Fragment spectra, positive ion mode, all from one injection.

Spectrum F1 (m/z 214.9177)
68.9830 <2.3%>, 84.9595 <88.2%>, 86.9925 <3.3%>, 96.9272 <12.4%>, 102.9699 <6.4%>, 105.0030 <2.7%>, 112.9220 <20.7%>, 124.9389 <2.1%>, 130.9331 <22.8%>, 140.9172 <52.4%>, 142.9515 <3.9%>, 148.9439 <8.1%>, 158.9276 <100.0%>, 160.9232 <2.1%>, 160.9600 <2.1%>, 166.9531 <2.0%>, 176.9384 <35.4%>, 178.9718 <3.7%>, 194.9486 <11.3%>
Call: Reads as inorganic or metal-containing ion. Observed at 0.2 min.

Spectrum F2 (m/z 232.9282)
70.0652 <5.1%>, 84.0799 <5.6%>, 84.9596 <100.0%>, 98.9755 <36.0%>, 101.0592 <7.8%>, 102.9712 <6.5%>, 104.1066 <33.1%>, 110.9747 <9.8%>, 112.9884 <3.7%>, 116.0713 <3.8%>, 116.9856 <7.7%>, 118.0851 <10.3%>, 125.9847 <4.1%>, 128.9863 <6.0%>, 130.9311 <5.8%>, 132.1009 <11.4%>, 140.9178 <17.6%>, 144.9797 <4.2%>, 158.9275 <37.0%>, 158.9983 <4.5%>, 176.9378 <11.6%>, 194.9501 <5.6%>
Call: Reads as inorganic or metal-containing ion. Observed at 0.2 min.

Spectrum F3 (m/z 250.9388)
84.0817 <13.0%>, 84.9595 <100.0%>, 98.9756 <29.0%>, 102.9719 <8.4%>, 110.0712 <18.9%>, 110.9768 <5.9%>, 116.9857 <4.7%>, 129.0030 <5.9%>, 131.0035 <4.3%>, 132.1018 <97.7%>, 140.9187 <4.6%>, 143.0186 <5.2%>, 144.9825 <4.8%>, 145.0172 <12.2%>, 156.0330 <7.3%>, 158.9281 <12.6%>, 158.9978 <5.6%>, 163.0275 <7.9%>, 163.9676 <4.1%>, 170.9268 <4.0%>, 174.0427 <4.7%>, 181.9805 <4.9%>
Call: No confident formula. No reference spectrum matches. Observed at 0.2 min.

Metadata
Sample origin: Acinonyx jubatus
Acquired on: maXis
Preparation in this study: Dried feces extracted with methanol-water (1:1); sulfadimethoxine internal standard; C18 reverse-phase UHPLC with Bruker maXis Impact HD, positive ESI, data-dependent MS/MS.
Health: healthy
Method: C18 positive ESI maXis
Time: Day 9
Treatment: diet change to new meat diet
Material: feces
Project: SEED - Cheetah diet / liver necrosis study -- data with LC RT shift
